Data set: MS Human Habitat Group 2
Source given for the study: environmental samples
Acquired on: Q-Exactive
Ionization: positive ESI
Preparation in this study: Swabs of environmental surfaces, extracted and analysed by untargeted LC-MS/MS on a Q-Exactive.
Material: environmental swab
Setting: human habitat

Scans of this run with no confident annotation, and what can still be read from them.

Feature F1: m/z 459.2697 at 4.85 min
+++ 50-100%: m/z 119.086 [C9H11+] 230.248
++ 10-50%: m/z 89.060 [C4H9O2+] 125.000 [C2H6O4P+] 135.080 [C9H11O+] 231.251 459.272 [C20H44O9P+ (precursor)]
+ 0-10%: m/z 107.086 [C8H11+] 133.086 169.026 [C4H10O5P+]
Tentatively CCCCCCCCCCOCCOCCOCCOCCOCCOP(=O)(O)O or a related isomer (C20H43O9P, [M+H]+).
Candidates for C20H43O9P [M+H]+, with the chance of each: CCCCCCCCCCOCCOCCOCCOCCOCCOP(=O)(O)O, p=0.69; none of these, p=0.31

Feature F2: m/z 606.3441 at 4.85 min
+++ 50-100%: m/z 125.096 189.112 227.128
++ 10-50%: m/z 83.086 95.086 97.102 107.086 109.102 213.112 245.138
Fragments with one fitting formula: 125.096 C8H13O+, 109.102 C8H13+, 107.086 C8H11+, 97.102 C7H13+, 95.086 C7H11+, 83.086 C6H11+.

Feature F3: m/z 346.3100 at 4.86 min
+++ 50-100%: m/z 91.055 [C7H7+] 346.310 [C23H40NO+ (precursor)]
++ 10-50%: m/z 254.248 [C16H32NO+ (loss of C7H8)]
+ 0-10%: m/z 92.058 119.086 [C9H11+] 136.112 [C9H14N+] 211.205 [C14H27O+] 240.268 [C16H34N+] 255.251 256.263 [C16H34NO+ (loss of C7H6)]
C23H40NO+; most likely C23H40NO as [M]+. No structure assigned.
Candidates for C23H40NO [M]+, with the chance of each: CC(=O)CCCCCCCCCCCC[N+](C)(C)Cc1ccccc1, p=0.06; CCCCCCCCCCCC(=O)CC[N+](C)(C)Cc1ccccc1 (in silico), p=0.04; CCCCCCCCC(=O)CCCCC[N+](C)(C)Cc1ccccc1 (in silico), p=0.03; none of these, p=0.87

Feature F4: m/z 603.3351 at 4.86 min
+++ 50-100%: m/z 125.096 [C8H13O+] 189.112 [C9H17O4+] 227.128 [C12H19O4+]
++ 10-50%: m/z 97.102 [C7H13+] 107.086 [C8H11+] 153.091 [C9H13O2+] 171.101 [C9H15O3+] 228.131 397.222 [C21H33O7+] 415.232 [C21H35O8+]
Best ion formula, uncertain: C30H51O12+.

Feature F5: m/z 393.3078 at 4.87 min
+++ 50-100%: m/z 335.303 [C19H40N2NaO+ (loss of C2H2O2)] 393.308 [C21H42N2NaO3+ (precursor)]
++ 10-50%: m/z 125.096 [C8H13O+] 126.053 [C4H9NNaO2+] 183.174 [C12H23O+] 268.263 [C17H34NO+] 290.245 [C17H33NNaO+] 336.306
+ 0-10%: m/z 95.086 [C7H11+] 107.086 [C8H11+]
Tentatively Myristamidopropyl betaine, CCCCCCCCCCCCCC(=O)NCCC[N+](C)(C)CC(=O)[O-] or a related isomer (C21H42N2O3, [M+Na]+). This scan alone may not settle the call.
Candidates for C21H42N2O3 [M+Na]+, with the chance of each: Myristamidopropyl betaine, CCCCCCCCCCCCCC(=O)NCCC[N+](C)(C)CC(=O)[O-], p=0.58; none of these, p=0.42

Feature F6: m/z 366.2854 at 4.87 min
+++ 50-100%: m/z 85.029 [C4H5O2+]
++ 10-50%: m/z 97.029 [C5H5O2+] 127.039 [C6H7O3+] 145.050 [C6H9O4+]
+ 0-10%: m/z 86.032 91.040 [C3H7O3+] 99.045 [C5H7O2+] 109.029 [C6H5O2+] 163.060 [C6H11O5+] 180.990
Tentatively Lauryl glucoside, CCCCCCCCCCCCOC1OC(CO)C(O)C(O)C1O or a related isomer (C18H36O6, [M+NH4]+).
Candidates for C18H36O6 [M+NH4]+, with the chance of each: Lauryl glucoside, CCCCCCCCCCCCOC1OC(CO)C(O)C(O)C1O, p=0.34; 2-dodecan-2-yloxy-6-(hydroxymethyl)oxane-3,4,5-triol, CCCCCCCCCCC(C)OC1OC(CO)C(O)C(O)C1O, p=0.04; none of these, p=0.62

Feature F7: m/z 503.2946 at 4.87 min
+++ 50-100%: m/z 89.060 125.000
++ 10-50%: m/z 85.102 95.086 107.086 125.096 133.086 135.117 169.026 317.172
Fragments with one fitting formula: 135.117 C10H15+, 125.096 C8H13O+, 107.086 C8H11+, 95.086 C7H11+, 89.060 C4H9O2+, 85.102 C6H13+. Possible markers: 89.060 (polyethylene glycol unit).

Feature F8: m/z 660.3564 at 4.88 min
+++ 50-100%: m/z 227.128 [C12H19O4+]
++ 10-50%: m/z 83.086 [C6H11+] 89.060 [C4H9O2+] 97.102 [C7H13+] 125.096 [C8H13O+] 185.154 [C11H21O2+] 189.112 [C9H17O4+] 199.169 [C12H23O2+] 213.112 [C11H17O4+] 455.225 [C21H36NaO9+]
Best ion formula, uncertain: C30H55NNaO13+. Another ion of the same compound would help confirm this.

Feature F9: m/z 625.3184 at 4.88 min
+++ 50-100%: m/z 625.319 [C30H50NaO12+ (precursor)]
++ 10-50%: m/z 211.094 [C9H16NaO4+] 227.128 [C12H19O4+] 437.214 [C21H34NaO8+]
+ 0-10%: m/z 97.102 [C7H13+] 107.086 [C8H11+] 125.096 [C8H13O+] 189.112 [C9H17O4+] 212.098 438.218
Best ion formula, uncertain: C30H50NaO12+.

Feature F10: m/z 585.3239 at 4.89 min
+++ 50-100%: m/z 97.102 [C7H13+] 125.096 [C8H13O+] 189.112 [C9H17O4+] 227.128 [C12H19O4+] 397.222 [C21H33O7+]
++ 10-50%: m/z 83.086 [C6H11+] 107.086 [C8H11+] 153.091 [C9H13O2+] 245.138 [C12H21O5+] 585.327 [C30H49O11+ (precursor)]
Best ion formula, uncertain: C30H49O11+.

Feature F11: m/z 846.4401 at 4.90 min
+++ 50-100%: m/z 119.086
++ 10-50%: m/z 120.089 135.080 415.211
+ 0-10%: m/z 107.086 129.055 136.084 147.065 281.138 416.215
Fragments with one fitting formula: 135.080 C9H11O+, 119.086 C9H11+, 107.086 C8H11+.

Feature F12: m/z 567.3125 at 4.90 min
+++ 50-100%: m/z 153.091 [C9H13O2+] 567.313 [C28H48NaO10+ (precursor)]
++ 10-50%: m/z 95.086 [C7H11+] 97.102 [C7H13+] 107.086 [C8H11+] 125.096 [C8H13O+] 189.112 [C9H17O4+] 227.128 [C12H19O4+] 379.210 489.340
Best ion formula, uncertain: C28H48NaO10+. Another ion of the same compound would help confirm this.

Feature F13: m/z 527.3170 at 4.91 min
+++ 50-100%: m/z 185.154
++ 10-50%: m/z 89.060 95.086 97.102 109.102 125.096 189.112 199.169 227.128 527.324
Fragments with one fitting formula: 125.096 C8H13O+, 109.102 C8H13+, 97.102 C7H13+, 95.086 C7H11+, 89.060 C4H9O2+. Possible markers: 89.060 (polyethylene glycol unit). Ranked ion formulas (unconfirmed): C23H47N2O11+ (score 0.32, explains 100%).

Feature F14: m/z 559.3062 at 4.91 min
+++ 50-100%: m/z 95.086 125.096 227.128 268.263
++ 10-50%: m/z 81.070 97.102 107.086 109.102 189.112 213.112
Fragments with one fitting formula: 125.096 C8H13O+, 109.102 C8H13+, 107.086 C8H11+, 97.102 C7H13+, 95.086 C7H11+, 81.070 C6H9+.

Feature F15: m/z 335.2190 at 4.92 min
+++ 50-100%: m/z 335.219 [C18H32NaO4+ (precursor)]
+ 0-10%: m/z 81.070 [C6H9+] 93.070 [C7H9+] 95.086 [C7H11+] 99.081 [C6H11O+] 107.086 [C8H11+] 109.101 [C8H13+] 123.081 [C8H11O+] 185.154 [C11H21O2+] 294.243
A weak lead: FA 18:2;O2, C18H32O4, [M+Na]+.

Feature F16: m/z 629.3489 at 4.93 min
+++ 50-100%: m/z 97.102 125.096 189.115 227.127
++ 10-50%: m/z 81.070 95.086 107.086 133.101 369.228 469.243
Fragments with one fitting formula: 125.096 C8H13O+, 107.086 C8H11+, 97.102 C7H13+, 95.086 C7H11+, 81.070 C6H9+. Ranked ion formulas (unconfirmed): C40H45N4O3+ (score 0.11, explains 92%).

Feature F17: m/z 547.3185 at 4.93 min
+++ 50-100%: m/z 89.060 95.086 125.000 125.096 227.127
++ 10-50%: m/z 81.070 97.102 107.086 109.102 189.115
Fragments with one fitting formula: 125.096 C8H13O+, 109.102 C8H13+, 107.086 C8H11+, 97.102 C7H13+, 95.086 C7H11+, 89.060 C4H9O2+, 81.070 C6H9+. Possible markers: 89.060 (polyethylene glycol unit).

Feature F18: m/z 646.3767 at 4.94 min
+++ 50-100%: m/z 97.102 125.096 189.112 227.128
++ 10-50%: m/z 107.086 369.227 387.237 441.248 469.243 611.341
Neutral losses: H2O + NH3 to 611.341. Fragments with one fitting formula: 125.096 C8H13O+, 107.086 C8H11+, 97.102 C7H13+. Ranked ion formulas (unconfirmed): C36H56NO7S+ (score 0.16, explains 96%); C32H56NO12+ (score 0.15, explains 96%); C30H57NNaO12+ (score 0.10, explains 96%).

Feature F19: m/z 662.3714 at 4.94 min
+++ 50-100%: m/z 125.096 [C8H13O+] 189.112 [C9H17O4+] 227.128 [C12H19O4+]
++ 10-50%: m/z 97.102 [C7H13+] 107.086 [C8H11+] 121.101 [C9H13+] 228.131 245.138 415.233 [C21H35O8+] 457.242 [C23H37O9+]
Best ion formula, uncertain: C32H56NO13+. This scan alone may not settle the call.

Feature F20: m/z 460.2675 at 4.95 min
+++ 50-100%: m/z 119.086 [C9H11+]
++ 10-50%: m/z 81.070 [C6H9+] 95.050 [C6H7O+] 95.086 [C7H11+] 107.086 [C8H11+] 109.102 [C8H13+] 121.101 [C9H13+] 125.096 [C8H13O+] 135.081 [C9H11O+] 230.248 [C14H32NO+]
Best ion formula, uncertain: C26H38NO6+. This scan alone may not settle the call.

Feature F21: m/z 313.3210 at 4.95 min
+++ 50-100%: m/z 268.263 [C17H34NO+ (loss of C2H7N)] 313.321 [C19H41N2O+ (precursor)]
++ 10-50%: m/z 269.267
+ 0-10%: m/z 81.070 [C6H9+] 95.086 [C7H11+] 109.101 125.096 149.060 277.216 295.226
[M+H]+ of C19H40N2O; probably N-[3-(dimethylamino)propyl]tetradecanamide, CCCCCCCCCCCCCC(=O)NCCCN(C)C or a near isomer.
Candidates for C19H40N2O [M+H]+, with the chance of each: N-[3-(dimethylamino)propyl]tetradecanamide, CCCCCCCCCCCCCC(=O)NCCCN(C)C, p=0.78; none of these, p=0.22

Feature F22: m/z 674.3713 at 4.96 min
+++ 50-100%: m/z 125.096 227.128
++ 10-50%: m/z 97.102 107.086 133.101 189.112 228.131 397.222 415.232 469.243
Fragments with one fitting formula: 125.096 C8H13O+, 107.086 C8H11+, 97.102 C7H13+.

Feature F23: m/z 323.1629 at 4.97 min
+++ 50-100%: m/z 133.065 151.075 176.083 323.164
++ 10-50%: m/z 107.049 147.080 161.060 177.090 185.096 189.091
Fragments with one fitting formula: 107.049 C7H7O+. Ranked ion formulas (unconfirmed): C21H23O3+ (score 0.39, explains 93%).

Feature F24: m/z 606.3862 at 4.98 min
+++ 50-100%: m/z 125.096 [C8H13O+] 189.112 [C9H17O4+] 227.128 [C12H19O4+]
++ 10-50%: m/z 83.086 [C6H11+] 89.060 [C4H9O2+] 97.102 [C7H13+] 107.086 [C8H11+] 147.047 213.112 [C11H17O4+] 245.138 [C12H21O5+]
Best ion formula, uncertain: C30H56NO11+.

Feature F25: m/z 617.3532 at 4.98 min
+++ 50-100%: m/z 125.096 [C8H13O+] 189.112 [C9H17O4+] 227.128 [C12H19O4+]
++ 10-50%: m/z 97.102 [C7H13+] 107.086 [C8H11+] 153.091 [C9H13O2+] 203.128 [C10H19O4+] 241.143 [C13H21O4+] 411.238 [C22H35O7+] 429.248 [C22H37O8+]
Best ion formula, uncertain: C31H53O12+.

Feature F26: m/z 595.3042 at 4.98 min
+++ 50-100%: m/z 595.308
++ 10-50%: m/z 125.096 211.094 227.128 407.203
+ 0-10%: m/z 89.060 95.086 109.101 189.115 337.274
Fragments with one fitting formula: 125.096 C8H13O+, 109.101 C8H13+, 95.086 C7H11+, 89.060 C4H9O2+. Possible markers: 89.060 (polyethylene glycol unit).

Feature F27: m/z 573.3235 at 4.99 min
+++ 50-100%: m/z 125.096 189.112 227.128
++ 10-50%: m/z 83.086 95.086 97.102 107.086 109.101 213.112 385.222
Fragments with one fitting formula: 125.096 C8H13O+, 109.101 C8H13+, 107.086 C8H11+, 97.102 C7H13+, 95.086 C7H11+, 83.086 C6H11+. Ranked ion formulas (unconfirmed): C27H50NaO11+ (score 0.48, explains 100%).

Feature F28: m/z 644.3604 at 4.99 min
+++ 50-100%: m/z 227.128 [C12H19O4+]
++ 10-50%: m/z 89.060 [C4H9O2+] 97.102 [C7H13+] 125.096 [C8H13O+] 163.112 [C11H15O+] 189.112 [C9H17O4+] 213.112 [C11H17O4+] 383.206 439.232 [C21H36NaO8+] 609.325
Best ion formula, uncertain: C30H55NNaO12+. Another ion of the same compound would help confirm this.

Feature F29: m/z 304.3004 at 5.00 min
+++ 50-100%: m/z 91.055 [C7H7+] 136.112 [C9H14N+] 304.300 [C21H38N+ (precursor)]
++ 10-50%: m/z 137.116
+ 0-10%: m/z 85.102 [C6H13+] 92.058 95.086 134.096 212.238 287.200
C21H38N+; most likely C21H38N as [M]+. No structure assigned.
Candidates for C21H38N [M]+, with the chance of each: Benzododecinium, CCCCCCCCCCCC[N+](C)(C)Cc1ccccc1, p=0.30; benzyl-dodecan-2-yl-dimethylazanium, CCCCCCCCCCC(C)[N+](C)(C)Cc1ccccc1, p=0.05; none of these, p=0.65

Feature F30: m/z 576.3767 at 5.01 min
+++ 50-100%: m/z 97.102 [C7H13+] 109.102 [C8H13+] 125.096 [C8H13O+] 189.112 [C9H17O4+] 227.128 [C12H19O4+] 369.227 [C20H33O6+] 399.237 [C21H35O7+] 541.338 [C29H49O9+ (loss of H2O + NH3)]
++ 10-50%: m/z 245.138 [C12H21O5+] 387.238 [C20H35O7+]
Best ion formula, uncertain: C29H54NO10+.
